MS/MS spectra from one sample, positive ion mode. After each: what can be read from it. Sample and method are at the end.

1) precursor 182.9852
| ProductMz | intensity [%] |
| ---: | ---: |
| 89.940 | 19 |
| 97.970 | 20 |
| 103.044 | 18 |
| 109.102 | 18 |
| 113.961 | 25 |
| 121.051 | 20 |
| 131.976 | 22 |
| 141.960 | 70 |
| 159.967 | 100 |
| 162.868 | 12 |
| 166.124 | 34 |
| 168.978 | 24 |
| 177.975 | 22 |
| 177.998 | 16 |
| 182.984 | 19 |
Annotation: Reads as inorganic or metal-containing ion. Estimated probability 0.80. Eluted at 0.9 min.

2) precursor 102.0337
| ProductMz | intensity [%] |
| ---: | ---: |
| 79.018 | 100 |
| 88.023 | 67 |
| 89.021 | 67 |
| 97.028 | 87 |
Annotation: Best ion formula, uncertain: C7H4N+. Possibly formed in the source. Some main peaks are unassigned, so the spectrum may be mixed. Eluted at 0.9 min.

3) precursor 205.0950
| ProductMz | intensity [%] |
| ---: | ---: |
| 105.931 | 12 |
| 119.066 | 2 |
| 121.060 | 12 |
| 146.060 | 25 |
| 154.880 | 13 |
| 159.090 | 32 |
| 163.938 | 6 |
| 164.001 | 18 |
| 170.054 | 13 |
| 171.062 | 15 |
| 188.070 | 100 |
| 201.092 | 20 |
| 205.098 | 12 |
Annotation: Neutral losses: CH2O2 to 159.090. No formula scored well. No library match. Eluted at 1.0 min.

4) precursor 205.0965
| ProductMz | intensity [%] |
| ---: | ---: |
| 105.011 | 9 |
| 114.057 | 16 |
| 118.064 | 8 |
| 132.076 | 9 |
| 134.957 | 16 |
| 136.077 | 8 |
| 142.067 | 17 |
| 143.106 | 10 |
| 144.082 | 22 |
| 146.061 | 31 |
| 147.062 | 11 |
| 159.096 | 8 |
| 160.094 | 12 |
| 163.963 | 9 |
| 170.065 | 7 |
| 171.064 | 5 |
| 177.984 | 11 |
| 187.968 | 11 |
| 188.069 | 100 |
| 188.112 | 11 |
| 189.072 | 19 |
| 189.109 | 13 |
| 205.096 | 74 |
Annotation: Composition C11H13N2O2+; not identified further. A better scan would help confirm this. Eluted at 1.0 min.

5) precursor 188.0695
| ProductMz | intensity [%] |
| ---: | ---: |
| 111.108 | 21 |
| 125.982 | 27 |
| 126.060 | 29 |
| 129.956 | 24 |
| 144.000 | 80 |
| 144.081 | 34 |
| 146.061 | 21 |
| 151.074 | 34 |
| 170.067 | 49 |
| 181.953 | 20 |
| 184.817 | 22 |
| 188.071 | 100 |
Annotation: Composition C11H10NO2+; not identified further. A better scan would help confirm this. Some main peaks are unassigned, so the spectrum may be mixed. Eluted at 1.1 min.

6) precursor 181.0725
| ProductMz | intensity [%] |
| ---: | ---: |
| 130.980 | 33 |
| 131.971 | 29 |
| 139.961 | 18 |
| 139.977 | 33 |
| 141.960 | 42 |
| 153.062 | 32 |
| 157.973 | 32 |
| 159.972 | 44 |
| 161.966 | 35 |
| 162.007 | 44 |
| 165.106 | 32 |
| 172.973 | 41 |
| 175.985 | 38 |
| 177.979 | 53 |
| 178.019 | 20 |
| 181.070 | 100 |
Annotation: Reads as inorganic or metal-containing ion. A better scan would help confirm this. Estimated probability 0.73. Eluted at 1.1 min.

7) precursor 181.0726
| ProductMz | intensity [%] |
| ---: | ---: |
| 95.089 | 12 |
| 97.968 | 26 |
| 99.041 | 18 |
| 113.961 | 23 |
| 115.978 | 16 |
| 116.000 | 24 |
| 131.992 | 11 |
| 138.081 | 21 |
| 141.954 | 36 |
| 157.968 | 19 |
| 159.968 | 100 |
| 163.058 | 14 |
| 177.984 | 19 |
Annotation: Reads as inorganic or metal-containing ion. A better scan would help confirm this. Estimated probability 0.67. Eluted at 1.2 min.

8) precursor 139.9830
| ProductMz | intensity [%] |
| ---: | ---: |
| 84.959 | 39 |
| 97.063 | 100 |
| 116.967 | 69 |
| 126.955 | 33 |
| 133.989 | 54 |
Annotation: Reads as inorganic or metal-containing ion. A better scan would help confirm this. Estimated probability 0.78. Eluted at 1.3 min.

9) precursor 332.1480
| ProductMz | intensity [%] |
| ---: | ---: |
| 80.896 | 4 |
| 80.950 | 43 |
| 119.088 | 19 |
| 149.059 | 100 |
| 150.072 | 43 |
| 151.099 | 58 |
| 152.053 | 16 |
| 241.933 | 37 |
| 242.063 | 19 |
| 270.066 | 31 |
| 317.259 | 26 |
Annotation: Composition C18H22NO5+; not identified further. A better scan would help confirm this. Some main peaks are unassigned, so the spectrum may be mixed. Eluted at 1.4 min.

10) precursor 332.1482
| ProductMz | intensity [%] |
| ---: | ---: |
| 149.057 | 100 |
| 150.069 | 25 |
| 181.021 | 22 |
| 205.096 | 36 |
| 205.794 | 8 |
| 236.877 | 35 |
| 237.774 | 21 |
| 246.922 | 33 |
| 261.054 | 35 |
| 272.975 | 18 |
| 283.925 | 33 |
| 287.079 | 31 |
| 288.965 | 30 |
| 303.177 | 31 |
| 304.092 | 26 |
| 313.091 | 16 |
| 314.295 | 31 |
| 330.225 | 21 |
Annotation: Composition C18H22NO5+; not identified further. A better scan would help confirm this. Some main peaks are unassigned, so the spectrum may be mixed. Eluted at 1.4 min.

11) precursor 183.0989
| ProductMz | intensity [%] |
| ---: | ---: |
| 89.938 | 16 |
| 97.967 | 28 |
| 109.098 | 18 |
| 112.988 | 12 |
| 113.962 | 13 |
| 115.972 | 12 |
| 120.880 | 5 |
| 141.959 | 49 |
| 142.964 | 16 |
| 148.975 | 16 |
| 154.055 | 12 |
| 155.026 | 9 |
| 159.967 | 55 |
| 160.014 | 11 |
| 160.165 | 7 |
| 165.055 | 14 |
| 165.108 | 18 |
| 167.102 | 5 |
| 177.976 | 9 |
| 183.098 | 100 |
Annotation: Reads as inorganic or metal-containing ion. A better scan would help confirm this. Estimated probability 0.78. Eluted at 1.4 min.

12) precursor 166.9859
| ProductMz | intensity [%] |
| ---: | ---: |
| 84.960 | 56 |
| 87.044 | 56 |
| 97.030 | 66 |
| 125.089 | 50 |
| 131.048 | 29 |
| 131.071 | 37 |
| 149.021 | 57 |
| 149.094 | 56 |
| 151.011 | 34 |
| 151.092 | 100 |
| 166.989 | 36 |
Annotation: Reads as inorganic or metal-containing ion. A better scan would help confirm this. Estimated probability 0.73. Eluted at 1.5 min.

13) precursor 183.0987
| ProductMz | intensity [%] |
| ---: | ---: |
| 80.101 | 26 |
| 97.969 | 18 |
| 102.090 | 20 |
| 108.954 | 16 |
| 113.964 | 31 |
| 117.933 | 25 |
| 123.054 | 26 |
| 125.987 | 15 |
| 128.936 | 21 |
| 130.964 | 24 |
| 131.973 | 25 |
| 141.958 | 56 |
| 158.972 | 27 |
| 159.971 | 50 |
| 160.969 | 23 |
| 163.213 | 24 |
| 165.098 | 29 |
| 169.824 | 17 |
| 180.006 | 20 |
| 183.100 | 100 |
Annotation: Reads as inorganic or metal-containing ion. A better scan would help confirm this. Estimated probability 0.78. Eluted at 1.5 min.

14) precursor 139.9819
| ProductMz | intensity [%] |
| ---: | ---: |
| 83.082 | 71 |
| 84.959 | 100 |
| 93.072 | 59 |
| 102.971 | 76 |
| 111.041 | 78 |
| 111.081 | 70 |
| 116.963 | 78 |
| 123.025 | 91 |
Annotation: Reads as inorganic or metal-containing ion. A better scan would help confirm this. Estimated probability 0.75. Eluted at 1.6 min.

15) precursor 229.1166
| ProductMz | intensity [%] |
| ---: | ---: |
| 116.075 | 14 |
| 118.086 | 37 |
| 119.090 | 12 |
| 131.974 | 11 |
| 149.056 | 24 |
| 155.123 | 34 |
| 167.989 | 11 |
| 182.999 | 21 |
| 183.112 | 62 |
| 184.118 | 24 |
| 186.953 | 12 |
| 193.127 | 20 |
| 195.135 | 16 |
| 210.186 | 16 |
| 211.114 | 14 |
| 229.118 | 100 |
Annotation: Composition C10H17N2O4+; not identified further. A better scan would help confirm this. Eluted at 1.6 min.

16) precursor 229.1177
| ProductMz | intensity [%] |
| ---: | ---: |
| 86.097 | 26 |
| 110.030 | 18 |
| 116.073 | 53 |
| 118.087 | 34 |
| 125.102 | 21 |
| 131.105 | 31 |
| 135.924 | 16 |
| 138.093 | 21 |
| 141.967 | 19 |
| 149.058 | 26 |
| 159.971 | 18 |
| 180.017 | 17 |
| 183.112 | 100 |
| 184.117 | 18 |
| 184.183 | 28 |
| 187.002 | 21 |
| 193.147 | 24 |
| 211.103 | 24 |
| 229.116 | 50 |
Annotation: Neutral losses: CH2O2 to 183.112. Low-mass fragments fit 118.087 C5H12NO2+, 86.097 C5H12N+. No formula scored well. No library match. Eluted at 1.6 min.

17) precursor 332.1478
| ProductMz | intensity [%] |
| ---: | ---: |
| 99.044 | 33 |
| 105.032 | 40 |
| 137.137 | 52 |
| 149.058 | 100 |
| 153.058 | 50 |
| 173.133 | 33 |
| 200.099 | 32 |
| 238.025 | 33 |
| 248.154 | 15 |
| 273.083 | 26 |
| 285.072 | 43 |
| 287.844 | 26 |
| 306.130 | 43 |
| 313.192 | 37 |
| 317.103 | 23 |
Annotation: Best ion formula, uncertain: C18H22NO5+. A better scan would help confirm this. Some main peaks are unassigned, so the spectrum may be mixed. Eluted at 1.6 min.

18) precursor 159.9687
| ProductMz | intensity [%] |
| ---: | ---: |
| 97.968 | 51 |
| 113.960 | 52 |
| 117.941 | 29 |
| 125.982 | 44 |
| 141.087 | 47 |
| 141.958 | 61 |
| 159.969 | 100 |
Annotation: Best ion formula, uncertain: C4H2NO4S+. A better scan would help confirm this. Estimated probability 0.60. Eluted at 1.6 min.
Peaks:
m/z 97.968 C3NOS+
m/z 125.982 C4NO4+
m/z 141.958 C4NO3S+
m/z 159.969 precursor

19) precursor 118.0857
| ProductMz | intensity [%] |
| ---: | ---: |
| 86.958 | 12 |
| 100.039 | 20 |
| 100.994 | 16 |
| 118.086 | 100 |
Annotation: Best ion formula, uncertain: C5H12NO2+. A better scan would help confirm this. Eluted at 1.7 min.

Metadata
Organism: Homo sapiens
Instrument: maXis
Sample: clinical group: healthy; treatment: personal products resumed; method: C18 positive ESI, maXis Q-TOF; material: skin swab, Foot; time: week 8.5
Data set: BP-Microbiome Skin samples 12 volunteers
